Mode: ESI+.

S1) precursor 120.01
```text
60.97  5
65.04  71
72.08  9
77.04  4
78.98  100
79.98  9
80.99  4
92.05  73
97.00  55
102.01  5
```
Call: Tentative composition C3H6NO2S+. RT = 432 s

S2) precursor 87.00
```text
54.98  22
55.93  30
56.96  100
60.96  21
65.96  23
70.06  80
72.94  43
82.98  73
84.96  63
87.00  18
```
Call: Likely inorganic or metal-containing ion. Estimated probability 0.80. RT = 770 s

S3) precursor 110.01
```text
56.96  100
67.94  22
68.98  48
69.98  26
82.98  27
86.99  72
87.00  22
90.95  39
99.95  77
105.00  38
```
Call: Likely inorganic or metal-containing ion. Estimated probability 0.80. RT = 511 s

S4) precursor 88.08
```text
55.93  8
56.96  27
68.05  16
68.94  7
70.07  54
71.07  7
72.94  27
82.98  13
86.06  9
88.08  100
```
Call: Ion C4H10NO+, likely [M+H]+ of C4H9NO; structure open. RT = 478 s

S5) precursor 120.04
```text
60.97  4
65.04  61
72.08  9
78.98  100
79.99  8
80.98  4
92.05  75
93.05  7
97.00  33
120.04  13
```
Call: Ion C7H6NO+, likely [M+H]+ of C7H5NO; structure open. Estimated probability 0.83. RT = 422 s.
Chance of each structure for C7H5NO [M+H]+: 2-Hydroxybenzonitrile, N#Cc1ccccc1O 11%; Benzoxazole, c1ccc2ocnc2c1 11%; Anthranil, c1ccc2nocc2c1 5%; not listed 73%

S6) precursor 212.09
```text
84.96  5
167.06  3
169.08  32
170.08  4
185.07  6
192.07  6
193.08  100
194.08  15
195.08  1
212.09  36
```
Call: Tentatively 1-acetyl beta carboline, CC(=O)c1nccc2c1[nH]c1ccccc12 (C13H10N2O, [M+H]+). What was isolated is the M+1 isotope of that ion. Estimated probability 0.60. RT = 919 s

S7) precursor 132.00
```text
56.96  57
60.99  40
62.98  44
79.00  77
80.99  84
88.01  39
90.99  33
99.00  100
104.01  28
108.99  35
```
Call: Likely metal adduct ion. Estimated probability 0.74. RT = 450 s

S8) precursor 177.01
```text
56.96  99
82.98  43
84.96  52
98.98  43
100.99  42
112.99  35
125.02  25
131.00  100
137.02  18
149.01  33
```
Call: Likely calcium adduct ion: CaC4H9O5+. Estimated probability 0.79. RT = 890 s

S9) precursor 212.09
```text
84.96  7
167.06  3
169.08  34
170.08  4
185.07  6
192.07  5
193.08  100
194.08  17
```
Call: Likely calcium adduct ion: CaC13H16+. Estimated probability 0.57. RT = 859 s

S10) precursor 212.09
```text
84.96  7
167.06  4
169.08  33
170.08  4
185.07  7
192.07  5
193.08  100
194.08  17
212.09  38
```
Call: Likely calcium adduct ion: CaC13H16+. Estimated probability 0.57. RT = 622 s

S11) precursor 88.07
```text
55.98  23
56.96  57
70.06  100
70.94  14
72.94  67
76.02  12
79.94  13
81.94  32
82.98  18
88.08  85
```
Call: Ion C4H10NO+, likely [M+H]+ of C4H9NO; structure open. RT = 852 s

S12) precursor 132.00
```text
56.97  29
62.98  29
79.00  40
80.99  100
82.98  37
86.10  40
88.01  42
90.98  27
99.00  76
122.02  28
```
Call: Likely metal adduct ion. Estimated probability 0.74. RT = 742 s

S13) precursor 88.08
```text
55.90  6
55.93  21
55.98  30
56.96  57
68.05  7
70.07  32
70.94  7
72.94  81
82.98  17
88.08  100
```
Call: Ion C4H10NO+, likely [M+H]+ of C4H9NO; structure open. RT = 826 s

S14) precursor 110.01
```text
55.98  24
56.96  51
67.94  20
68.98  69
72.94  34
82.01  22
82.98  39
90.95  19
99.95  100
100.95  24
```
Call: Likely inorganic or metal-containing ion. Estimated probability 0.80. RT = 830 s

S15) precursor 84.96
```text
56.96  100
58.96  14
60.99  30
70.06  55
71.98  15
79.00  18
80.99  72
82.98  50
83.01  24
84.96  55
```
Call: Likely inorganic or metal-containing ion. Estimated probability 0.80. RT = 590 s

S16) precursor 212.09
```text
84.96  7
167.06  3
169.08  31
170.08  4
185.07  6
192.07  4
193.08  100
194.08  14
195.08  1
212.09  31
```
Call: Likely calcium adduct ion: CaC13H16+. Estimated probability 0.57. RT = 799 s

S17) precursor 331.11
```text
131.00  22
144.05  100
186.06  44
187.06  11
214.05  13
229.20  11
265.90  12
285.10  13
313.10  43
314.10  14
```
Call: Tentative composition C20H15N2O3+. Estimated probability 0.54. RT = 819 s.
Chance of each structure for C20H14N2O3 [M+H]+: O=C(Nc1cccc2c(O)cccc12)C(=O)c1c[nH]c2ccccc12 6%; O=C1OC(c2c[nH]c3ccccc23)=C(c2c[nH]c3ccccc23)C1O (in silico) 4%; O=C(Nc1cccc2ccc(O)cc12)C(=O)c1c[nH]c2ccccc12 3%; not listed 87%

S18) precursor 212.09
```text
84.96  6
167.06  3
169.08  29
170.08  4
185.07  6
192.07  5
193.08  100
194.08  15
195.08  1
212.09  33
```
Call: Tentatively 1-acetyl beta carboline, CC(=O)c1nccc2c1[nH]c1ccccc12 (C13H10N2O, [M+H]+). What was isolated is the M+1 isotope of that ion. Estimated probability 0.51. RT = 824 s

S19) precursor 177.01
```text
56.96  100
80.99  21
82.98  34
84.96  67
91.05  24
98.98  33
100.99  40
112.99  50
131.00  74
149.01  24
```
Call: Likely calcium adduct ion: CaC4H9O5+. Estimated probability 0.79. RT = 794 s

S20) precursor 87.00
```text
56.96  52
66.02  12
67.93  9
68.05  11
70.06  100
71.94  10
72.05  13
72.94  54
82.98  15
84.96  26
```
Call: Likely inorganic or metal-containing ion. Estimated probability 0.80. RT = 470 s

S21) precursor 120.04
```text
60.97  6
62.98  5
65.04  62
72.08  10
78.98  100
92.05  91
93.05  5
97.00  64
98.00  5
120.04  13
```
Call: Ion C7H6NO+, likely [M+H]+ of C7H5NO; structure open. RT = 509 s

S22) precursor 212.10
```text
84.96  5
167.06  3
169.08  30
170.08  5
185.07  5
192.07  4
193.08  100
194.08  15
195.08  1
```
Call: Likely calcium adduct ion: CaC9H18NO2+. Estimated probability 0.65. RT = 535 s

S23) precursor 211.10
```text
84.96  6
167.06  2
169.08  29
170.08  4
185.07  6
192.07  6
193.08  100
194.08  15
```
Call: Likely calcium adduct ion: CaC8H17N3O+. Estimated probability 0.56. RT = 775 s

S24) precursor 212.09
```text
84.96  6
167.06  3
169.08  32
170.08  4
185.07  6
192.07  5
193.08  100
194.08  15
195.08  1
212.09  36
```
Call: Likely calcium adduct ion: CaC9H18NO2+. Estimated probability 0.65. RT = 744 s

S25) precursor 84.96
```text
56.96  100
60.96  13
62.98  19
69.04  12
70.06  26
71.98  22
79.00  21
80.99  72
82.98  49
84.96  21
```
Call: Likely inorganic or metal-containing ion. Estimated probability 0.80. RT = 696 s

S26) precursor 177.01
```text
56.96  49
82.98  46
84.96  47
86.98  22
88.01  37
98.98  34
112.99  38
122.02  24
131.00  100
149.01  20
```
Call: Likely calcium adduct ion: CaC4H9O5+. Estimated probability 0.79. RT = 502 s

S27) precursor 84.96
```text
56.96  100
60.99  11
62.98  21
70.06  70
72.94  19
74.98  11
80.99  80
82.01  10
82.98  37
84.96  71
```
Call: Likely inorganic or metal-containing ion. Estimated probability 0.80. RT = 833 s

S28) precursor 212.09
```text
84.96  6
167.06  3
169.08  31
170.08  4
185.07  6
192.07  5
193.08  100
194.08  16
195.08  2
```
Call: Likely calcium adduct ion: CaC13H16+. Estimated probability 0.57. RT = 730 s

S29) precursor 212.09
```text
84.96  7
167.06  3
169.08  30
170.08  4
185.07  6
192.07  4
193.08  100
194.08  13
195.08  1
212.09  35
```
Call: Tentatively 1-acetyl beta carboline, CC(=O)c1nccc2c1[nH]c1ccccc12 (C13H10N2O, [M+H]+). What was isolated is the M+1 isotope of that ion. Estimated probability 0.67. RT = 658 s

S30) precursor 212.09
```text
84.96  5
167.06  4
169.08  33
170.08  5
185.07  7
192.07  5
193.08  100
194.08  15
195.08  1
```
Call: Likely calcium adduct ion: CaC9H18NO2+. Estimated probability 0.65. RT = 477 s

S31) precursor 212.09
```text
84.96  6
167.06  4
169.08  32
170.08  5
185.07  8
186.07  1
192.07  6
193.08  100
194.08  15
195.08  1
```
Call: Likely calcium adduct ion: CaC13H16+. Estimated probability 0.57. RT = 768 s

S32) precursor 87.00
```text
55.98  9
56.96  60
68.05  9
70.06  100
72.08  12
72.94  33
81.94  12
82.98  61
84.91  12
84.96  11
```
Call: Likely inorganic or metal-containing ion. Estimated probability 0.80. RT = 541 s

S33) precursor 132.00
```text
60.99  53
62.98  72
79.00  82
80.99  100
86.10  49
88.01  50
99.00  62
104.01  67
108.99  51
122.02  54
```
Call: Likely metal adduct ion. This scan alone may not settle the call. Estimated probability 0.73. RT = 530 s

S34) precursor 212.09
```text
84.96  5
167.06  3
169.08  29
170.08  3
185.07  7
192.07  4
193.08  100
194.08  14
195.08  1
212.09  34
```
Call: Tentatively 1-acetyl beta carboline, CC(=O)c1nccc2c1[nH]c1ccccc12 (C13H10N2O, [M+H]+). What was isolated is the M+1 isotope of that ion. Estimated probability 0.65. RT = 409 s

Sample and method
Mass spectrometer: maXis
Run type: blank
Project: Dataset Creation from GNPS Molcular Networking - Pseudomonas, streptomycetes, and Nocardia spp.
